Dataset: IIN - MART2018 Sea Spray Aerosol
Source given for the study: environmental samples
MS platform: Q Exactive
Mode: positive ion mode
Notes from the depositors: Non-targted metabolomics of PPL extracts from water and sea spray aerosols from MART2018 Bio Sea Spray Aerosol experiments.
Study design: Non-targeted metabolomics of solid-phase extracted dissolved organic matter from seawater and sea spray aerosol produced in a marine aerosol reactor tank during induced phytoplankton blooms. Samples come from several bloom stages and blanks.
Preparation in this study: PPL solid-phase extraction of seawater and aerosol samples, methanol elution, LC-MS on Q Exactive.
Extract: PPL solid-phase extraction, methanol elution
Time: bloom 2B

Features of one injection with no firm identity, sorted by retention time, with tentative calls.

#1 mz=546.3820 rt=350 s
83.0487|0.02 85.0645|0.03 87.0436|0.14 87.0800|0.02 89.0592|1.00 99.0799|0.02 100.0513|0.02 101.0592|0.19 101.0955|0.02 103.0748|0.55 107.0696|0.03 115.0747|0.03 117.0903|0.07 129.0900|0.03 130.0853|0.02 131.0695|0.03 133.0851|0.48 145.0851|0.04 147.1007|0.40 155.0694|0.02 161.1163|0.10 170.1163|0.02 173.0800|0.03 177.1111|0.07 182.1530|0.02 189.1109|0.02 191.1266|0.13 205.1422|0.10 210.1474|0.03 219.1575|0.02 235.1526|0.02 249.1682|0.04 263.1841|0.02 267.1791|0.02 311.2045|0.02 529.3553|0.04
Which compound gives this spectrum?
Tentative composition C25H56NO11+.
Ranked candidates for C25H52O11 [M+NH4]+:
CCCCOCCOCCOCCOCCOCCOCCOCCOCCOCCOCCOC (0.24)
something else (0.76)

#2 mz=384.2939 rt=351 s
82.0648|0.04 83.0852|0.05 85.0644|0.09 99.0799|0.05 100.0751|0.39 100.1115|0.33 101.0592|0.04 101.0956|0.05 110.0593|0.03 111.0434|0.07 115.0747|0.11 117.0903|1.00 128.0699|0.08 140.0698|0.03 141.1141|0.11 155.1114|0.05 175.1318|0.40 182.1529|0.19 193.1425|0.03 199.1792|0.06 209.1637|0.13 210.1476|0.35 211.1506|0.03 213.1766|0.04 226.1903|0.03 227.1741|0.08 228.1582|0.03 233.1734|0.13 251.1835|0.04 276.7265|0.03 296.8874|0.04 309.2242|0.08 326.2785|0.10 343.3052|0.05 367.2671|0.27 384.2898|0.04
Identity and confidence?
Losses from the precursor: NH3 to 367.2671. Small ions: 117.0903 C6H13O2+, 115.0747 C6H11O2+, 100.1115 C6H14N+, 100.0751 C5H10NO+, 85.0644 C5H9O+.

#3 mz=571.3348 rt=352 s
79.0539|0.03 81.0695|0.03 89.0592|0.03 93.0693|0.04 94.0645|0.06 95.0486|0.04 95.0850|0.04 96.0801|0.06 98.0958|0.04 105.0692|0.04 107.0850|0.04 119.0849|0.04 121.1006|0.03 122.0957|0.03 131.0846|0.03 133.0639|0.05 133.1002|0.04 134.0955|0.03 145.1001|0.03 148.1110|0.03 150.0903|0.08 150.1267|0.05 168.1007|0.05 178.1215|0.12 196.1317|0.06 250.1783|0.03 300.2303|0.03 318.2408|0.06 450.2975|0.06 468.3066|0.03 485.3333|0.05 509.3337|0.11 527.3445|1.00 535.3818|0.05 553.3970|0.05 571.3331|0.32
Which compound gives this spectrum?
Losses from the precursor: CO2 to 527.3445. Likely formula C32H46N2O7 ([M+H]+, ion C32H47N2O7+).
